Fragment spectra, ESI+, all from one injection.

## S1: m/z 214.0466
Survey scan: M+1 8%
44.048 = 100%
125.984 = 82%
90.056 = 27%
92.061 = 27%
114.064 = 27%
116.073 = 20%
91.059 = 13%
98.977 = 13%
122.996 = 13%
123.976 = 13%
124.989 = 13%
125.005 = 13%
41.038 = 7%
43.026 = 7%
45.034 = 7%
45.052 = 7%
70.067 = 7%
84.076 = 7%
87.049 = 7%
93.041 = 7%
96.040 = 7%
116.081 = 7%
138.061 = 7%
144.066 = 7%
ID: Ion formula probably C5H13NO6P+. Another ion of the same compound would help confirm this. Some main peaks are unassigned, so the spectrum may be mixed. RT 453 s.

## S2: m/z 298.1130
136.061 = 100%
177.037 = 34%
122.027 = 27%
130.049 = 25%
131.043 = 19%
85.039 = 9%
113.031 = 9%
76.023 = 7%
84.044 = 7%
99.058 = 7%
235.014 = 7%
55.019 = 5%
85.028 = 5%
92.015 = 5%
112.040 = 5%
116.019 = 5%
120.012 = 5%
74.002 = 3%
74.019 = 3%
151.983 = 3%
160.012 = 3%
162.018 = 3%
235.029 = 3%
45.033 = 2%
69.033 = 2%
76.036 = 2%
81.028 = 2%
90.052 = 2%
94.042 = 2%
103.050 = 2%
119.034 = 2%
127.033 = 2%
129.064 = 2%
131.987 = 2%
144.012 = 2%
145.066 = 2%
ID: Neutral losses: C6H10O5 to 136.061. By mass alone: 112.040 C5H6NO2+, 85.039 C3H5N2O+, 84.044 C4H6NO+. No formula scored well. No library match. The spectrum may be mixed. RT 454 s.

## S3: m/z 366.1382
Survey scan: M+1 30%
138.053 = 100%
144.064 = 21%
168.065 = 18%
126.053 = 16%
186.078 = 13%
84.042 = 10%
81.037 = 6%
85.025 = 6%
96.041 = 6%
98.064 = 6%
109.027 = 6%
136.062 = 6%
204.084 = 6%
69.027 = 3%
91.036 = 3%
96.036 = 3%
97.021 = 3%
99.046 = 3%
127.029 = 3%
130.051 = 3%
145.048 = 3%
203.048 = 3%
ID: Tentatively Gal.beta.1-4GlcNAc, CC(=O)NC1C(O)OC(CO)C(OC2OC(CO)C(O)C(O)C2O)C1O or a related isomer (C14H25NO11, [M+H-H2O]+). Class: Organooxygen compounds. This scan alone may not settle the call. Confidence 0.61. RT 454 s.
Structure candidates for C14H25NO11 [M+H-H2O]+, most likely first: Gal.beta.1-4GlcNAc, CC(=O)NC1C(O)OC(CO)C(OC2OC(CO)C(O)C(O)C2O)C1O: 61%; Glycan Lacto-N-biose, CC(=O)NC1C(O)OC(CO)C(O)C1OC1OC(CO)C(O)C(O)C1O: 5%; not listed: 34%

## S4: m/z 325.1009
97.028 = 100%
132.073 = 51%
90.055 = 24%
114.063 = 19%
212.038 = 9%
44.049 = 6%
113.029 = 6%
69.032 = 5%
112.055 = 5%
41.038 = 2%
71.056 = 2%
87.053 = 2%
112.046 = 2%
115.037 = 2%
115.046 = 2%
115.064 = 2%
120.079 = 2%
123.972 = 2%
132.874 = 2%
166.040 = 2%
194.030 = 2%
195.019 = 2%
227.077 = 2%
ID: By mass alone: 90.055 C3H8NO2+, 44.049 C2H6N+. No formula scored well. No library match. The spectrum may be mixed. RT 454 s.

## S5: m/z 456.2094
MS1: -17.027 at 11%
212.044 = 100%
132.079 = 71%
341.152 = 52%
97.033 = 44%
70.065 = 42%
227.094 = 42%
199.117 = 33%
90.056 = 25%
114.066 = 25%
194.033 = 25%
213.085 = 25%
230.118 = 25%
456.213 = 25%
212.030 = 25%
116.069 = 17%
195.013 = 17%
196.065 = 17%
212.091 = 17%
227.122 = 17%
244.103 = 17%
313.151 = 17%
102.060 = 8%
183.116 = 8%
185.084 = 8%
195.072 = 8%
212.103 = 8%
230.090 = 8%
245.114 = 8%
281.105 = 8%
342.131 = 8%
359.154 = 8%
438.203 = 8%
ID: By mass alone: 116.069 C5H10NO2+, 90.056 C3H8NO2+, 70.065 C4H8N+. Commonly read as 70.065 (proline immonium), though other structures fit. No formula scored well. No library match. RT 454 s.

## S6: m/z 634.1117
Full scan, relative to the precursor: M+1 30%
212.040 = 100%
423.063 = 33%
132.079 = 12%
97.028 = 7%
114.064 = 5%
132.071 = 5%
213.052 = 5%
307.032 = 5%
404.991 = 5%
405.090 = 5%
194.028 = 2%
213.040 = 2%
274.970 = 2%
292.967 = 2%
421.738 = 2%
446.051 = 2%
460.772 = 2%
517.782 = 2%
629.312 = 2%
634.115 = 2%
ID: No formula scored well. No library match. RT 455 s.

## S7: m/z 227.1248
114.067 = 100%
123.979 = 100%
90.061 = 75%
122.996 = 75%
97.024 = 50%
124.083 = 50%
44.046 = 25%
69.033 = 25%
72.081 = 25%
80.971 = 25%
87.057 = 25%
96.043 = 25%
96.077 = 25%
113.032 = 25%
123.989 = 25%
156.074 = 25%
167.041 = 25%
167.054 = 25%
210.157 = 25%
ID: Ion formula C8H15N6O2+; adduct and structure open. Another ion of the same compound would help confirm this. Some main peaks are unassigned, so the spectrum may be mixed. The spectrum may be mixed. RT 455 s.

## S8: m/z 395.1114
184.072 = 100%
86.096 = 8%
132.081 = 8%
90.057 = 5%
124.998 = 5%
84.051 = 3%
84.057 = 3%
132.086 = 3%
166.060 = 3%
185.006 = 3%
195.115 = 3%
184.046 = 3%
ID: By mass alone: 132.081 C9H10N+, 86.096 C5H12N+. No formula scored well. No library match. RT 455 s.

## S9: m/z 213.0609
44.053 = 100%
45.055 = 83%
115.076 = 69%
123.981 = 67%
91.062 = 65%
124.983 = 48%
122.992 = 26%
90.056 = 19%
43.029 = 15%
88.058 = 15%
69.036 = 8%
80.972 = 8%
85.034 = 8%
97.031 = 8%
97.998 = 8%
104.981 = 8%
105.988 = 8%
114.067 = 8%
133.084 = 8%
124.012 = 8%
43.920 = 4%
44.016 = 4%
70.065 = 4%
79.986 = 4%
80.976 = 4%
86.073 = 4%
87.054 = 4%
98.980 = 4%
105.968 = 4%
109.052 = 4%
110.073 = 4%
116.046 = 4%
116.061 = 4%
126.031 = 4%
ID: By mass alone: 115.076 C6H11O2+, 90.056 C3H8NO2+. No formula scored well. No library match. RT 456 s.

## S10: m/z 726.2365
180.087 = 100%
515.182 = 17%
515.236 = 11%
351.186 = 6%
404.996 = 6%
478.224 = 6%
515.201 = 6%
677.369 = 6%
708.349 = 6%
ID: Ranked ion formulas (unconfirmed): C29H45NO18P+ 0.19. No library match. RT 456 s.

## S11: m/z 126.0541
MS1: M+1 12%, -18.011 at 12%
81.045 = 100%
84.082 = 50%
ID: Ion formula C6H8NO2+; adduct and structure open. Possibly formed in the source. Some main peaks are unassigned, so the spectrum may be mixed. RT 458 s.

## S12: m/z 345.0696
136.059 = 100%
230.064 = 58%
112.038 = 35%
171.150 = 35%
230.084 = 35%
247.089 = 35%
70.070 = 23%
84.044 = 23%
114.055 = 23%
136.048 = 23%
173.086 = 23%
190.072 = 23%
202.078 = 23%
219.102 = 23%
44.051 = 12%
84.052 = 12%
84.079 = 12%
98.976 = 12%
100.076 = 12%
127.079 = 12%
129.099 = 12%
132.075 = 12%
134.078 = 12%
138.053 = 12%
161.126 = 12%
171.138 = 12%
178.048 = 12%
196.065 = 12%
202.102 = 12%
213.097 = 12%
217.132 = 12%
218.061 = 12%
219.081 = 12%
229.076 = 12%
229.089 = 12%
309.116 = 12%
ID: By mass alone: 114.055 C5H8NO2+, 100.076 C5H10NO+, 84.044 C4H6NO+. Commonly read as 84.044 (glutamate or glutamine fragment), though other structures fit. No formula scored well. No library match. The spectrum may be mixed. RT 458 s.

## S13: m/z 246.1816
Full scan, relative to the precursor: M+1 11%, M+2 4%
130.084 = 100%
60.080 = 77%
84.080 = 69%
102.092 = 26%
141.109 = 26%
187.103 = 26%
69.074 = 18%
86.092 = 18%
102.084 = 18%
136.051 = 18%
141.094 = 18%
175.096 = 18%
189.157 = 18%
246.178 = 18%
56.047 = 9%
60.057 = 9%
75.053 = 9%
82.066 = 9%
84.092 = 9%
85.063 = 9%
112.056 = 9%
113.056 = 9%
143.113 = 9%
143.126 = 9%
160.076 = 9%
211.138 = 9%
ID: Ion formula C11H24N3O3+; adduct and structure open. This scan alone may not settle the call. RT 459 s.

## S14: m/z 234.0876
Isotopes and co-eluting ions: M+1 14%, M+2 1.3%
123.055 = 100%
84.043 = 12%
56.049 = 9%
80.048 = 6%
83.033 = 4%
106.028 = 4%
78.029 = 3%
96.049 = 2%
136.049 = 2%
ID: Ranked ion formulas (unconfirmed): C11H12N3O3+ 0.87. If right, neutral C11H11N3O3, [M+H]+. If C11H12N3O3+: fragments: 123.055 C6H7N2O+, 84.043 C4H6NO+, 80.048 C5H6N+, 56.049 C3H6N+. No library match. RT 460 s.

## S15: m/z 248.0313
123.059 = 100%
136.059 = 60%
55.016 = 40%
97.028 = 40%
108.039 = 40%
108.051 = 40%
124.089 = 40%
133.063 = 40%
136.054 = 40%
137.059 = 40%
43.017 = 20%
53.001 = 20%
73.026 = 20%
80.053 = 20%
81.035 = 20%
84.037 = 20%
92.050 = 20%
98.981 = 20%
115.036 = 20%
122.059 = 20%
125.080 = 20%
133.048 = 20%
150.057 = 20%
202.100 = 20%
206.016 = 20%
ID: Ion formula probably C8H11NO6P+. Another ion of the same compound would help confirm this. Some main peaks are unassigned, so the spectrum may be mixed. RT 460 s.

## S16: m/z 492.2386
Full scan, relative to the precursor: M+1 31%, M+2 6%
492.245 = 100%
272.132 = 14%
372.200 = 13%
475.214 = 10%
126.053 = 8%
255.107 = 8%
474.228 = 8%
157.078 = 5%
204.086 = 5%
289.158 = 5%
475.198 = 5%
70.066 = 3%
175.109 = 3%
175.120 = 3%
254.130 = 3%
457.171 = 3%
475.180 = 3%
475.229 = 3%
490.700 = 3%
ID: Neutral losses: NH3 to 475.214, H2O to 474.228, C8H13NO5 to 289.158. By mass alone: 70.066 C4H8N+. Commonly read as 70.066 (proline immonium), though other structures fit. No formula scored well. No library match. RT 461 s.

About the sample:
Organism: Homo sapiens
Instrument: ABI Sciex 6600 TripleTOF
Study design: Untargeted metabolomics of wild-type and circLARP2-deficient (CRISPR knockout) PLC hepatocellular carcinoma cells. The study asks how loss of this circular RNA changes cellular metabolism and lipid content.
Sample: material: Cultured cells; strain: PLC/PRF/5 (PLC) hepatocellular carcinoma cell line; genotype: wild type; chromatography: HILIC; ACQUITY UPLC BEH Amide (100 x 2.1mm,1.7um)
Project: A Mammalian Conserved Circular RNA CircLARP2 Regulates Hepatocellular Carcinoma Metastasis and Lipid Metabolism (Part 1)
